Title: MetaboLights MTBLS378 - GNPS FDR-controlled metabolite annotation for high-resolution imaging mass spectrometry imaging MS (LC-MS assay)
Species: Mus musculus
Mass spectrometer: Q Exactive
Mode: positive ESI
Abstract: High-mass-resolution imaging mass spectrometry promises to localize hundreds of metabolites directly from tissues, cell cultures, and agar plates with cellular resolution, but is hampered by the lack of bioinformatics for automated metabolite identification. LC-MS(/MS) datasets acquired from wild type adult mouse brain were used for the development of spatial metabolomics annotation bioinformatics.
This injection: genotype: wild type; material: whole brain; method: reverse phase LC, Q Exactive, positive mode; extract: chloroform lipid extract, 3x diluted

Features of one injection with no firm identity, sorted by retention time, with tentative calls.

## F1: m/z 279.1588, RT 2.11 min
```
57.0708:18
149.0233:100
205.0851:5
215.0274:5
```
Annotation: C16H23O4+; most likely C16H22O4 as [M+H]+. No structure assigned.
Candidates for C16H22O4 [M+H]+, with the chance of each: Dibutyl phthalate, CCCCOC(=O)c1ccccc1C(=O)OCCCC (0.30); Diisobutyl phthalate, CC(C)COC(=O)c1ccccc1C(=O)OCC(C)C (0.07); none of these (0.63)
Assigned peaks: 57.0708: C4H9+; 149.0233: C8H5O3+

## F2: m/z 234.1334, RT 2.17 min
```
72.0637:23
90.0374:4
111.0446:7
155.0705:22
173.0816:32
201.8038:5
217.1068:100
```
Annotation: The ion is C10H20NO5+. A better scan would help confirm this.

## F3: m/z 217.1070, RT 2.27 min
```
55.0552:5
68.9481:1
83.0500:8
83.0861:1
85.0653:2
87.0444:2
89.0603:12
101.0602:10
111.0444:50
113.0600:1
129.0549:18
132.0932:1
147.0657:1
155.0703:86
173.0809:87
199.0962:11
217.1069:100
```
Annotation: [M+H]+ of C10H16O5; best candidate, uncertain: Lactone G (AA-DEG), O=C1CCCCC(=O)OCCOCCO1.
Candidates for C10H16O5 [M+H]+, with the chance of each: Lactone G (AA-DEG), O=C1CCCCC(=O)OCCOCCO1 (0.62); none of these (0.38)
Assigned peaks: 55.0552: C4H7+; 83.0500: C5H7O+; 89.0603: C4H9O2+; 101.0602: C5H9O2+; 111.0444: C6H7O2+; 129.0549: C6H9O3+; 155.0703: C8H11O3+; 173.0809: C8H13O4+; 217.1069: C10H17O5+ (precursor)

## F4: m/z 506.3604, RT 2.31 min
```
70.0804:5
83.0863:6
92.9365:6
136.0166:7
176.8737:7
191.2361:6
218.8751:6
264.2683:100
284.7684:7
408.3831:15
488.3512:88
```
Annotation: The ion is C26H53NO6P+. A better scan would help confirm this.

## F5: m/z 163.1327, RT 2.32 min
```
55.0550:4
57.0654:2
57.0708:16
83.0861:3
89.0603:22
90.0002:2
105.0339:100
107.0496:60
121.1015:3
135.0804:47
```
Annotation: C8H19O3+; most likely C8H18O3 as [M+H]+. No structure assigned. Much of the strong signal is not assigned to this ion.

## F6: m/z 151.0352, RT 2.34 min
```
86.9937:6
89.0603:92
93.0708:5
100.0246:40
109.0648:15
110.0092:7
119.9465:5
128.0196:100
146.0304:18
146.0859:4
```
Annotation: Reads as magnesium adduct ion (MgC5H7N2O2+).

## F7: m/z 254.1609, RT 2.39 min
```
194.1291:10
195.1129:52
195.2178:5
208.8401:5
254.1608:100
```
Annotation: Best ion formula, uncertain: C11H20N5O2+.
Candidates for C11H19N5O2 [M+H]+, with the chance of each: Verpacamide A, NC(N)=NCCCC1NC(=O)C2CCCN2C1=O (0.40); none of these (0.60)
Assigned peaks: 194.1291: C10H16N3O+; 195.1129: C10H15N2O2+; 254.1608: C11H20N5O2+ (precursor)

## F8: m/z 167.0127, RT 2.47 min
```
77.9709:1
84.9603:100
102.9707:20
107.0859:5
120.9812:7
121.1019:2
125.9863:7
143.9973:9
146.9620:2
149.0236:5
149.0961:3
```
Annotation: Reads as inorganic or metal-containing ion.

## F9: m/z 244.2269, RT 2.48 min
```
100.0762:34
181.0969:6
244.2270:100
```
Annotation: C14H30NO2+; most likely C14H29NO2 as [M+H]+. No structure assigned. A better scan would help confirm this.
Assigned peaks: 100.0762: C5H10NO+; 244.2270: C14H30NO2+ (precursor)

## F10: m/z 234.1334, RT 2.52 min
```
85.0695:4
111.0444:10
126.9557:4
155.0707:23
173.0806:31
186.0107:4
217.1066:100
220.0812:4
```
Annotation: The ion is C10H20NO5+. A better scan would help confirm this.

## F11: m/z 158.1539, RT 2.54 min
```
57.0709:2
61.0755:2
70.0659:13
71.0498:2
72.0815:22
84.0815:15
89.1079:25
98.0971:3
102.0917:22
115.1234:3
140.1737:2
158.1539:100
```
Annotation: C9H20NO+; most likely C9H19NO as [M+H]+. No structure assigned.
Assigned peaks: 57.0709: C4H9+; 70.0659: C4H8N+; 71.0498: C4H7O+; 72.0815: C4H10N+; 84.0815: C5H10N+; 98.0971: C6H12N+; 102.0917: C5H12NO+; 158.1539: C9H20NO+ (precursor)

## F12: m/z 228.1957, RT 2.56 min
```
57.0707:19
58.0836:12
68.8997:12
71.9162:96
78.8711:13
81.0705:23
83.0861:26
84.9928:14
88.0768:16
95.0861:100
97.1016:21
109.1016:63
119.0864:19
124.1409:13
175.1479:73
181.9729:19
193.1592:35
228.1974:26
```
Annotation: [M+H]+ of C13H25NO2; best candidate, uncertain: 1-(heptan-2-ylamino)cyclopentane-1-carboxylic acid, CCCCCC(C)NC1(C(=O)O)CCCC1.
Candidates, with the chance of each: 1-(heptan-2-ylamino)cyclopentane-1-carboxylic acid, CCCCCC(C)NC1(C(=O)O)CCCC1 as [M+H]+ (0.52); Hydroxymethylpentylcyclohexenecarboxaldehyde, CC(C)(O)CCCC1=CCC(C=O)CC1 as [M+NH4]+ (0.04); none of these (0.44)
Assigned peaks: 57.0707: C4H9+; 81.0705: C6H9+; 83.0861: C6H11+; 88.0768: C4H10NO+; 95.0861: C7H11+; 97.1016: C7H13+; 109.1016: C8H13+; 119.0864: C9H11+; 175.1479: C13H19+; 193.1592: C13H21O+; 228.1974: C13H26NO2+ (precursor)

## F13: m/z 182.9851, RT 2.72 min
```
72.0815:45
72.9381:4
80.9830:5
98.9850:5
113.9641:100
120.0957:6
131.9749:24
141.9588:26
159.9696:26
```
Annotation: Reads as iron adduct ion (FeC5H7N2O2+).

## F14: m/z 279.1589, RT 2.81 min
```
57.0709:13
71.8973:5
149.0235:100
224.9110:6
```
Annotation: Tentatively Diisobutyl phthalate, CC(C)COC(=O)c1ccccc1C(=O)OCC(C)C or a related isomer (C16H22O4, [M+H]+).
Candidates for C16H22O4 [M+H]+, with the chance of each: Dibutyl phthalate, CCCCOC(=O)c1ccccc1C(=O)OCCCC (0.30); Diisobutyl phthalate, CC(C)COC(=O)c1ccccc1C(=O)OCC(C)C (0.13); MEHP, CCCCC(CC)COC(=O)c1ccccc1C(=O)O (0.05); none of these (0.52)
Assigned peaks: 57.0709: C4H9+; 149.0235: C8H5O3+

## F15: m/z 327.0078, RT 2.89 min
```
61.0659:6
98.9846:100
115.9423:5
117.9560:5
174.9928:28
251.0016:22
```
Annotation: Best ion formula, uncertain: C9H19Cl3O4P+.
Candidates for C9H18Cl3O4P [M+H]+, with the chance of each: Tris(2-chloropropyl) phosphate, CC(Cl)COP(=O)(OCC(C)Cl)OCC(C)Cl (0.19); Tris(1-chloro-2-propyl)phosphate, CC(CCl)OP(=O)(OC(C)CCl)OC(C)CCl (0.17); bis(1-chloropropan-2-yl) 2-chloropropyl phosphate, CC(Cl)COP(=O)(OC(C)CCl)OC(C)CCl (0.06); 1-chloropropan-2-yl bis(2-chloropropyl) phosphate, CC(Cl)COP(=O)(OCC(C)Cl)OC(C)CCl (0.04); Tris(3-chloropropyl) phosphate, O=P(OCCCCl)(OCCCCl)OCCCCl (0.04); none of these (0.50)
Assigned peaks: 61.0659: C3H9O+
